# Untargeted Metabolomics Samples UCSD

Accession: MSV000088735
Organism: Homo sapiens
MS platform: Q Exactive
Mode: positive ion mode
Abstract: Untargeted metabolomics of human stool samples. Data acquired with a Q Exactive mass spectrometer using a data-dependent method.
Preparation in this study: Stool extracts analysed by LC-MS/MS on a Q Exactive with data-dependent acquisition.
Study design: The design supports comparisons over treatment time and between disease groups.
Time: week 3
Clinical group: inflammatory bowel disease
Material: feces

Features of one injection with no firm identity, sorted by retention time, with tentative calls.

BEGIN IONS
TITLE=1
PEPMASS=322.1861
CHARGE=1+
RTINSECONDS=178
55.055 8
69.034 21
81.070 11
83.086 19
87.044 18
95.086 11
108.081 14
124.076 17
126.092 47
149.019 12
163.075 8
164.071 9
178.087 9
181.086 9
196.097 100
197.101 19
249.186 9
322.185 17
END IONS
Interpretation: Tentative composition C14H28NO7+. The call may need more than this one scan. Estimated probability 0.53.
Fragment ions: 55.055 C4H7+; 69.034 C4H5O+; 81.070 C6H9+; 83.086 C6H11+; 87.044 C4H7O2+; 95.086 C7H11+; 163.075 C10H11O2+; 164.071 C9H10NO2+; 322.185 precursor

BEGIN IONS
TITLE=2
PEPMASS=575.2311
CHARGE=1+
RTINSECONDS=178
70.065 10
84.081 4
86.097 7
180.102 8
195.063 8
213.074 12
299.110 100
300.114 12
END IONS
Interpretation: Low-mass fragments fit 86.097 C5H12N+, 70.065 C4H8N+. No formula scored well. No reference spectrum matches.

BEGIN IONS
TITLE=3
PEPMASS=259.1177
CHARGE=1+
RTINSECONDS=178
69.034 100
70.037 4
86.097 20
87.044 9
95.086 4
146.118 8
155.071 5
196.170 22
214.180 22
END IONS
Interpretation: Low-mass fragments fit 87.044 C4H7O2+, 86.097 C5H12N+, 69.034 C4H5O+. Possible markers: 86.097 (leucine or isoleucine immonium). No formula scored well. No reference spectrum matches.

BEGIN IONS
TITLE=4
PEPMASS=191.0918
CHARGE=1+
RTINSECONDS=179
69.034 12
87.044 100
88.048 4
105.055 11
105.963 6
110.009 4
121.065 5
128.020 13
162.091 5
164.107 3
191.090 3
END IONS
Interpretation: Tentative composition C8H15O5+. The call may need more than this one scan. Estimated probability 0.83.
Fragment ions: 69.034 C4H5O+; 87.044 C4H7O2+; 105.055 C4H9O3+; 191.090 precursor
Possible structures for C8H14O5 [M+H]+ (probability): CC(O)CC(=O)OC(C)CC(=O)O, p=0.19; something else, p=0.81

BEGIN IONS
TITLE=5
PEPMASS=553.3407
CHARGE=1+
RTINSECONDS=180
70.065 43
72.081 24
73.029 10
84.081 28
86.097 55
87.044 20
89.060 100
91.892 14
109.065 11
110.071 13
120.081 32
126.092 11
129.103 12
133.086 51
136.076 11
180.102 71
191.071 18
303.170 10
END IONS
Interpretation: Low-mass fragments fit 136.076 C8H10NO+, 133.086 C6H13O3+, 129.103 C6H13N2O+, 126.092 C7H12NO+, 120.081 C8H10N+, 110.071 C5H8N3+, 109.065 C7H9O+, 89.060 C4H9O2+, 87.044 C4H7O2+, 86.097 C5H12N+, 84.081 C5H10N+, 73.029 C3H5O2+, 72.081 C4H10N+, 70.065 C4H8N+. Possible markers: 133.086 (polyethylene glycol unit), 120.081 (phenylalanine immonium), 89.060 (polyethylene glycol unit). No formula scored well. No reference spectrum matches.

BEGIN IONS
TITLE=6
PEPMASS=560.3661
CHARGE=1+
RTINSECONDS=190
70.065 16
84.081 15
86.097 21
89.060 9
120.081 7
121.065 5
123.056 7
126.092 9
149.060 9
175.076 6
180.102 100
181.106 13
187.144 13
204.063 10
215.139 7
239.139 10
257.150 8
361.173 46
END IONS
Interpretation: Low-mass fragments fit 126.092 C7H12NO+, 123.056 C6H7N2O+, 121.065 C8H9O+, 120.081 C8H10N+, 89.060 C4H9O2+, 86.097 C5H12N+, 84.081 C5H10N+, 70.065 C4H8N+. Possible markers: 86.097 (leucine or isoleucine immonium), 84.081 (lysine or pipecolate immonium), 70.065 (proline immonium). Ranked ion formulas (unconfirmed): C26H50N5O8+ 0.09. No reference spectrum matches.

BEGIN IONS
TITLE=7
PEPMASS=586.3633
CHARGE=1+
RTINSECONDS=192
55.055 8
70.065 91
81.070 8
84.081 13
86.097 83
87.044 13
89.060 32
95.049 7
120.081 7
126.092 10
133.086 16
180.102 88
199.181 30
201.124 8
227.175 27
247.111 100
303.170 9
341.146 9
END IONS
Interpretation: Tentative composition C28H52N5O6S+. Estimated probability 0.58.
Fragment ions: 55.055 C4H7+; 70.065 C4H8N+; 81.070 C6H9+; 84.081 C5H10N+; 86.097 C5H12N+; 87.044 C4H7O2+; 95.049 C6H7O+; 120.081 C8H10N+; 126.092 C7H12NO+; 180.102 C10H14NO2+; 199.181 C11H23N2O+; 201.124 C9H17N2O3+; 227.175 C12H23N2O2+; 303.170 C17H23N2O3+; 341.146 C14H21N4O6+

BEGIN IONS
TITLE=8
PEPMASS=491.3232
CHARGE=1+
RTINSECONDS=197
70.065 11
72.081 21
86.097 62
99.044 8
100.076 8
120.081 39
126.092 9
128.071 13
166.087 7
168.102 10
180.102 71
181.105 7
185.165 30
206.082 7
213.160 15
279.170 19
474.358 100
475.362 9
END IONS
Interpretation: Low-mass fragments fit 128.071 C6H10NO2+, 126.092 C7H12NO+, 120.081 C8H10N+, 100.076 C5H10NO+, 99.044 C5H7O2+, 86.097 C5H12N+, 72.081 C4H10N+, 70.065 C4H8N+. Possible markers: 120.081 (phenylalanine immonium), 86.097 (leucine or isoleucine immonium). No formula scored well. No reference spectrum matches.

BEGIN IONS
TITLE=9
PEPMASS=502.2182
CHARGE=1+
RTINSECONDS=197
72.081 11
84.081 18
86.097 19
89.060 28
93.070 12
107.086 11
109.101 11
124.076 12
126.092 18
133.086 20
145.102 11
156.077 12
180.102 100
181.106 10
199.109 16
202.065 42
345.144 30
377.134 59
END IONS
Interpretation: Low-mass fragments fit 156.077 C6H10N3O2+, 145.102 C11H13+, 133.086 C6H13O3+, 126.092 C7H12NO+, 124.076 C7H10NO+, 109.101 C8H13+, 107.086 C8H11+, 93.070 C7H9+, 89.060 C4H9O2+, 86.097 C5H12N+, 84.081 C5H10N+, 72.081 C4H10N+. Possible markers: 133.086 (polyethylene glycol unit), 89.060 (polyethylene glycol unit), 86.097 (leucine or isoleucine immonium). Ranked ion formulas (unconfirmed): C25H32N3O8+ 0.22. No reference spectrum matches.

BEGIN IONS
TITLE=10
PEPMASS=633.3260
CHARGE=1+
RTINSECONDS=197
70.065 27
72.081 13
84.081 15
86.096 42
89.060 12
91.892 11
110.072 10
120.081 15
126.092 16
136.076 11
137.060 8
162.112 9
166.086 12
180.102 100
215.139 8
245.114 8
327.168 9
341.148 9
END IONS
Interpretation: Ion C33H46N4NaO7+, likely [M+Na]+ of C33H46N4O7; structure open. Likely class: Tetrapyrroles and derivatives. This ion alone may not settle the call. Estimated probability 0.81.
Fragment ions: 70.065 C4H8N+; 72.081 C4H10N+; 84.081 C5H10N+; 86.096 C5H12N+; 110.072 C5H8N3+; 120.081 C8H10N+; 126.092 C7H12NO+; 136.076 C8H10NO+; 137.060 C8H9O2+; 162.112 C7H16NO3+; 166.086 C9H12NO2+; 180.102 C10H14NO2+; 215.139 C10H19N2O3+; 245.114 C10H17N2O5+; 327.168 C17H24N2NaO3+; 341.148 C17H22N2NaO4+

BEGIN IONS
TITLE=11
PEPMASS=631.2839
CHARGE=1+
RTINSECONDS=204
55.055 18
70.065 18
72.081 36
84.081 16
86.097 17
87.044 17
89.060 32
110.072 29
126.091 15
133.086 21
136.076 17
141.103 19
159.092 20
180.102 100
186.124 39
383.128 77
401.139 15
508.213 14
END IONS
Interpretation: Low-mass fragments fit 159.092 C10H11N2+, 141.103 C7H13N2O+, 136.076 C8H10NO+, 133.086 C6H13O3+, 126.091 C7H12NO+, 110.072 C5H8N3+, 89.060 C4H9O2+, 87.044 C4H7O2+, 86.097 C5H12N+, 84.081 C5H10N+, 72.081 C4H10N+, 70.065 C4H8N+, 55.055 C4H7+. Possible markers: 159.092 (tryptophan immonium), 136.076 (tyrosine immonium), 133.086 (polyethylene glycol unit). No formula scored well. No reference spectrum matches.

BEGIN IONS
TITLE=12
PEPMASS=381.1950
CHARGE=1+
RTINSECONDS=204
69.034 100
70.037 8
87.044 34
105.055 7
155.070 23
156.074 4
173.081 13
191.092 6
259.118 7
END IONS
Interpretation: Low-mass fragments fit 173.081 C8H13O4+, 155.070 C8H11O3+, 105.055 C4H9O3+, 87.044 C4H7O2+, 69.034 C4H5O+. No formula scored well. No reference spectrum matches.

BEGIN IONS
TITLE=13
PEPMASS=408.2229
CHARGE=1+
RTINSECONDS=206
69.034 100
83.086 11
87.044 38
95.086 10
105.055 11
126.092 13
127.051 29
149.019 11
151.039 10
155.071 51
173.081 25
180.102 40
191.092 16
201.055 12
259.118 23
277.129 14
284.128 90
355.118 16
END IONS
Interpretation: Low-mass fragments fit 173.081 C8H13O4+, 155.071 C8H11O3+, 127.051 C5H7N2O2+, 126.092 C7H12NO+, 105.055 C4H9O3+, 95.086 C7H11+, 87.044 C4H7O2+, 83.086 C6H11+, 69.034 C4H5O+. Ranked ion formulas (unconfirmed): C18H34NO9+ 0.44. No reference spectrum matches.

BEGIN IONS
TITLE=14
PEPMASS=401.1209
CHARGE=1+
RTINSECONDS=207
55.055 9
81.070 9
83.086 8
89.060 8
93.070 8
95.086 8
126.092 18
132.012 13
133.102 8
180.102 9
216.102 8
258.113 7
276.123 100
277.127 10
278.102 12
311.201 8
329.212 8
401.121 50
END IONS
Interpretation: Tentative composition C16H26KO9+. This ion alone may not settle the call. Some main peaks are unassigned, so the spectrum may be mixed.

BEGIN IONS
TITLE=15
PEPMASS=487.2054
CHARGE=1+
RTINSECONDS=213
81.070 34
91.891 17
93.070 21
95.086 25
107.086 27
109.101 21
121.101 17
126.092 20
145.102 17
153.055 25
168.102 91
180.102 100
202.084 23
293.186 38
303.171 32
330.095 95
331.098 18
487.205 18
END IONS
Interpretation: Low-mass fragments fit 153.055 C8H9O3+, 145.102 C11H13+, 126.092 C7H12NO+, 121.101 C9H13+, 109.101 C8H13+, 107.086 C8H11+, 95.086 C7H11+, 93.070 C7H9+, 81.070 C6H9+. Ranked ion formulas (unconfirmed): C23H32N2NaO8+ 0.16. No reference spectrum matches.
